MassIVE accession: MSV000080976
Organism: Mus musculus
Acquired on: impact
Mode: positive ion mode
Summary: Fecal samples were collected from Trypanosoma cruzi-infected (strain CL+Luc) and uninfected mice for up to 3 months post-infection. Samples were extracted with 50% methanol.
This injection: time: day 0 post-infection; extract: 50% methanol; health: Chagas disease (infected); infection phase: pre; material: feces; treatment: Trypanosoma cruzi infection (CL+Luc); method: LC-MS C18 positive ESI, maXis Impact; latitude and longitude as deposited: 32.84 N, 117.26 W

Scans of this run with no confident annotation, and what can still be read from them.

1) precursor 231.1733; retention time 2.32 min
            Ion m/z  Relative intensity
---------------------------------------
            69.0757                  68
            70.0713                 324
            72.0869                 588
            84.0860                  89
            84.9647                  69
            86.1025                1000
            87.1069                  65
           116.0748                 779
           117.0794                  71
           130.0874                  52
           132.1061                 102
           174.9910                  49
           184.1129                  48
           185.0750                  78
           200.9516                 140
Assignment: Best ion formula, uncertain: C11H23N2O3+. This scan alone may not settle the call. Some main peaks are unassigned, so the spectrum may be mixed.

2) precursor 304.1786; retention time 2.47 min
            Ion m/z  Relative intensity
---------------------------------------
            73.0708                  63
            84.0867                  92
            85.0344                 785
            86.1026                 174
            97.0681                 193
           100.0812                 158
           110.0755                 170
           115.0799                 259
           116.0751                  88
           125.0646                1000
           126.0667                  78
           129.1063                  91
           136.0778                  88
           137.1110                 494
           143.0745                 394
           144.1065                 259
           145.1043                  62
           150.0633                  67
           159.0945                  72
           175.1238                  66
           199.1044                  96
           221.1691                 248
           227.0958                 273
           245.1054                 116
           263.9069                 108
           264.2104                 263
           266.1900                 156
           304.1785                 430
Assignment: Composition C14H26NO6+; not identified further. Some main peaks are unassigned, so the spectrum may be mixed.

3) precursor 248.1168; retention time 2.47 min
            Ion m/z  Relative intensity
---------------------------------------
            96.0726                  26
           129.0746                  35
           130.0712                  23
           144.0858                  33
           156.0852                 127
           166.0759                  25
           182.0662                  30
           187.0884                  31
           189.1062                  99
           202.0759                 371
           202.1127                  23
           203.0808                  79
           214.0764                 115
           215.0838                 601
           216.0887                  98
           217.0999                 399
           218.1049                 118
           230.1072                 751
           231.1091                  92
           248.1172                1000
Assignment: Mass differences fit H2O to 230.1072, C2H6O to 202.0759.

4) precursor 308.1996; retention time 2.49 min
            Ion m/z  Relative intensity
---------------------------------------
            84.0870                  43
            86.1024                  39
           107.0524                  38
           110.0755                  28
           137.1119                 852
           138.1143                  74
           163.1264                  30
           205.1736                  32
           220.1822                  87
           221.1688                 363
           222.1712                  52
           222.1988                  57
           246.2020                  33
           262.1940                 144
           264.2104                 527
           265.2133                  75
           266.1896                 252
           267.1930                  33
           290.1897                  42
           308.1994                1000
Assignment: Best ion formula, uncertain: C16H26N3O3+. This scan alone may not settle the call.

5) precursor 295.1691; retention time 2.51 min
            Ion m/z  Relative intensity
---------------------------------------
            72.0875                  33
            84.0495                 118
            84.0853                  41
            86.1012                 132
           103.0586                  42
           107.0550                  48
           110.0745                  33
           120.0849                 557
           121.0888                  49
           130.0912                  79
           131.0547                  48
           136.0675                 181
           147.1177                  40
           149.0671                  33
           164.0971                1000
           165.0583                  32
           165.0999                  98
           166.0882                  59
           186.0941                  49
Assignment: Best ion formula, uncertain: C15H23N2O4+. This scan alone may not settle the call. Some main peaks are unassigned, so the spectrum may be mixed.

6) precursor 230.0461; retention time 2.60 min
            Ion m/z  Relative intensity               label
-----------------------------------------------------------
            84.0870                  76
            86.1017                 113
           116.0553                 132
           116.0747                 195
           117.0559                  65
           134.0648                 181 C5H12NOS+ (C2HNaO3 lost)
           135.0671                  62
           136.0784                  66
           144.0499                 240 C6H10NOS+ (CH3NaO3 lost)
           145.0525                  58
           162.0594                1000 C6H12NO2S+ (CHNaO2 lost)
           163.0621                 521
           174.0275                  66
           192.0372                  89
           193.0392                  78
           202.0219                  64
           203.0230                  88
           208.0350                 116
           209.0351                  70
           210.0456                 153
           211.0527                  73
           214.0412                  59
           220.0316                 185
           221.0356                  88
           222.0389                  51
           226.0457                  92
           228.0597                  84
           230.0473                  62 C7H13NNaO4S+ precursor
Assignment: Likely formula C7H13NO4S ([M+Na]+, ion C7H13NNaO4S+). Class: Carboxylic acids and derivatives. This ion alone may not settle the call.

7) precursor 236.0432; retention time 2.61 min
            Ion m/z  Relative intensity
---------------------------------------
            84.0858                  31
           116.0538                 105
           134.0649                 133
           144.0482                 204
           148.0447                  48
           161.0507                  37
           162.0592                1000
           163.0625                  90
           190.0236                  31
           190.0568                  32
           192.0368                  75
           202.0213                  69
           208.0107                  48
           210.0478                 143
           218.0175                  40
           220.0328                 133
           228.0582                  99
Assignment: Ranked ion formulas (unconfirmed): C8H14NO3S2+ (50% of fragment height).

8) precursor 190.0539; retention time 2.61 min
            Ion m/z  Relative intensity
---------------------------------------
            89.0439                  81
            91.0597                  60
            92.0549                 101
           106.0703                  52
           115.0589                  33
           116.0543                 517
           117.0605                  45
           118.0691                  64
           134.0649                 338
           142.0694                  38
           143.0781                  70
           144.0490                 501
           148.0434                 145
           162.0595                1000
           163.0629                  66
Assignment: Reads as metal adduct ion.

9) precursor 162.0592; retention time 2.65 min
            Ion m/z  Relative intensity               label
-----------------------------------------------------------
            79.0596                  40
            89.0437                 433 C4H9S+ (C2H3NO2 lost)
            91.0598                  43
           105.0494                  32
           106.0700                  53 C4H12NS+ (C2O2 lost)
           107.0540                 166 C4H11OS+ (C2HNO lost)
           116.0540                1000 C5H10NS+ (CH2O2 lost)
           117.0598                 107
           133.0565                  85
           134.0644                 395 C5H12NOS+ (CO lost)
           144.0490                 661 C6H10NOS+ (H2O lost)
           145.0534                  65
           162.0592                 446 C6H12NO2S+ precursor
Assignment: Best ion formula, uncertain: C6H12NO2S+. This scan alone may not settle the call.

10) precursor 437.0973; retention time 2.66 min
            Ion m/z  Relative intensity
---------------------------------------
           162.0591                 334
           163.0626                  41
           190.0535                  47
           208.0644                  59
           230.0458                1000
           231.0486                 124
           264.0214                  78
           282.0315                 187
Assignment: Best ion formula, uncertain: C20H18N2NaO8+.

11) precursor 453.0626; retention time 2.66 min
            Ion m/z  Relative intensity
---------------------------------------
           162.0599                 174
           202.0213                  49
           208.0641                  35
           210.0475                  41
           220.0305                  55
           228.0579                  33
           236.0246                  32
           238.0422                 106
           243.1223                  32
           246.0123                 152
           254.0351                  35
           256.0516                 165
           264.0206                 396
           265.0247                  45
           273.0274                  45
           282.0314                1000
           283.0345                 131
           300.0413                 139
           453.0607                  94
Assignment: Ranked ion formulas (unconfirmed): C18H17N2O10S+ (97% of fragment height).

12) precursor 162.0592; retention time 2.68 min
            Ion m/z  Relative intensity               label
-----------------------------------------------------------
            89.0439                 447 C4H9S+ (C2H3NO2 lost)
            91.0594                  33
           105.0504                  44
           106.0705                  70 C4H12NS+ (C2O2 lost)
           107.0540                 121 C4H11OS+ (C2HNO lost)
           116.0541                1000 C5H10NS+ (CH2O2 lost)
           117.0598                 120
           133.0564                  74
           134.0645                 385 C5H12NOS+ (CO lost)
           144.0492                 631 C6H10NOS+ (H2O lost)
           145.0540                  53
           162.0592                 450 C6H12NO2S+ precursor
Assignment: Best ion formula, uncertain: C6H12NO2S+. This scan alone may not settle the call.

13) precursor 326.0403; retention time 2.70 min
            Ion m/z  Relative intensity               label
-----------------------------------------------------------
           162.0591                 435
           188.0173                  75
           220.0315                  93
           232.0320                 203
           233.0399                 959
           234.0438                 165
           238.0421                  61
           246.0473                 636
           247.0511                  88
           252.0047                 133
           260.0273                 311
           261.0348                 633
           262.0405                 121
           264.0052                 311
           265.0110                 226
           276.0035                  65 C10H6N5OS2+ (CH6O2 lost)
           279.0276                 157
           279.9988                1000
           280.0332                  90 C10H10N5OS2+ (CH2O2 lost)
           281.0015                 123
           282.0018                  91
           282.0305                 125
           295.0228                 454
           296.0320                  62
           300.0148                  68
           308.0297                 540 C11H10N5O2S2+ (H2O lost)
           309.0304                  64
           326.0397                 359 C11H12N5O3S2+ precursor
Assignment: Composition C11H12N5O3S2+; not identified further.

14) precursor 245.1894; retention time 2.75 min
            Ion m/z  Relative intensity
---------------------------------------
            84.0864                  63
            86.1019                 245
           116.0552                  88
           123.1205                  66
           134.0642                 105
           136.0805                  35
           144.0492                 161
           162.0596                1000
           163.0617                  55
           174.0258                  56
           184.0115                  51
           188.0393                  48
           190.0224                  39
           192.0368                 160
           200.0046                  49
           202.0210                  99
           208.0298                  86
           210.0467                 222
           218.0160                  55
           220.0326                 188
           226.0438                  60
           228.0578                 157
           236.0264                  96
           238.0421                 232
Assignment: Best ion formula, uncertain: C12H25N2O3+. This scan alone may not settle the call. Some main peaks are unassigned, so the spectrum may be mixed.

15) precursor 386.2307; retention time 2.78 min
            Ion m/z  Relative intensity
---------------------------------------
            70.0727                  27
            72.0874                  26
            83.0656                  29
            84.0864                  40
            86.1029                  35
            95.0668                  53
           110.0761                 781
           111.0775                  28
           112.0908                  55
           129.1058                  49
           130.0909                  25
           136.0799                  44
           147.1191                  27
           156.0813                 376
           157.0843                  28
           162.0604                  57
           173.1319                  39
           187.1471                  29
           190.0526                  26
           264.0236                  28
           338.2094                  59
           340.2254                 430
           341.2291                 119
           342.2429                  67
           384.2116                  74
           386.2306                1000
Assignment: Best ion formula, uncertain: C18H32N3O6+. This scan alone may not settle the call.

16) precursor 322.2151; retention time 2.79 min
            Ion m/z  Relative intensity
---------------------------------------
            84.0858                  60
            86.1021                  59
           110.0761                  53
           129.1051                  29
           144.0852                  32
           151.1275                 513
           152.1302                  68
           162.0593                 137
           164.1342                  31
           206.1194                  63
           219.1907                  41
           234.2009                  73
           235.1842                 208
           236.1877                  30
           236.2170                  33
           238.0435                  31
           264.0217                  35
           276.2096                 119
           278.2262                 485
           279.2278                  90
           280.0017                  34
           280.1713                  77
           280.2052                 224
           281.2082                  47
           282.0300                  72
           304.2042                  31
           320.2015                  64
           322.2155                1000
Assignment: Mass differences fit C2H2O to 280.2052, CO2 to 278.2262, CH2O2 to 276.2096.

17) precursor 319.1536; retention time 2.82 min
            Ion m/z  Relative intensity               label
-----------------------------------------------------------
            86.1020                  36
           132.0486                  64
           150.0595                  62
           151.0645                  32
           151.1277                 123
           187.0908                  36
           202.1003                  31
           230.0954                  42 C12H12N3O2+ (C2H7N3O lost)
           231.0790                 247 C12H11N2O3+ (C2H8N4 lost)
           232.0824                  40
           233.1432                  87 C12H17N4O+ (C2H2N2O2 lost)
           235.1837                  71
           257.1068                  40
           259.1220                 300 C13H15N4O2+ (CH4N2O lost)
           260.1236                  43
           276.2114                  55
           277.1323                1000 C13H17N4O3+ (CH2N2 lost)
           278.1354                 130
           278.2256                 143
           280.2046                  74
           284.1178                 134 C14H14N5O2+ (H2O + NH3 lost)
           302.1277                 300 C14H16N5O3+ (NH3 lost)
           303.1308                  49
           319.1522                 118 C14H19N6O3+ precursor
Assignment: Best ion formula, uncertain: C14H19N6O3+. This scan alone may not settle the call.

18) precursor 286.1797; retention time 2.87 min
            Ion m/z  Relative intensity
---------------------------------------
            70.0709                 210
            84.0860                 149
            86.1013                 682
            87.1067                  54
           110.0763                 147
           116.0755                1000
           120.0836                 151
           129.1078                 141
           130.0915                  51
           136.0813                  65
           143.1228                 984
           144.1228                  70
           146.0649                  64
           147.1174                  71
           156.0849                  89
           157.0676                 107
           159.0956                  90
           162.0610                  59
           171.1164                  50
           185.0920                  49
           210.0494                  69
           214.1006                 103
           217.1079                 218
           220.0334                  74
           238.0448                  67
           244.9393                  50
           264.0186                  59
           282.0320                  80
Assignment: Best ion formula, uncertain: C13H24N3O4+. This scan alone may not settle the call. Some main peaks are unassigned, so the spectrum may be mixed.

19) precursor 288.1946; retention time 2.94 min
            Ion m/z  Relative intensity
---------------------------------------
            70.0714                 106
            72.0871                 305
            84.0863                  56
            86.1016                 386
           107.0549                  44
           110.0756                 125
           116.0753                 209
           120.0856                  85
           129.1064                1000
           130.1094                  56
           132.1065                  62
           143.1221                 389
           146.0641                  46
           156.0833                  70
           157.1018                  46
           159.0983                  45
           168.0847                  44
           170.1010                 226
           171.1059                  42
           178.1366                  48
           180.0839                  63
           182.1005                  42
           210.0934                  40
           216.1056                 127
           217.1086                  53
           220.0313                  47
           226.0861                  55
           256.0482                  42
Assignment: Likely formula C13H25N3O4 ([M+H]+, ion C13H26N3O4+). Some main peaks are unassigned, so the spectrum may be mixed.
